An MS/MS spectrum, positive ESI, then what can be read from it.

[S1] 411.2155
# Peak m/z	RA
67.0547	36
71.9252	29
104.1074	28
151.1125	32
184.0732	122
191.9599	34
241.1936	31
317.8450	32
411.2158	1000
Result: Low-mass fragments fit 151.1125 C10H15O+, 104.1074 C5H14NO+, 67.0547 C5H7+. Commonly read as 104.1074 (choline), though other structures fit. Formula: undetermined. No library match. tR 5.8 min.

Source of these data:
Organism or sample type: Mus musculus
Mass spectrometer: Q Exactive
Preparation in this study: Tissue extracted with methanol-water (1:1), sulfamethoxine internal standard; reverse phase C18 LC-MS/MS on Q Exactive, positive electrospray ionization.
Sample: sex: female; material: kidney; extract: methanol-water (1:1); method: C18 reverse phase, positive ESI, Q Exactive
Dataset: ABX 3D Mouse Plates 17-21
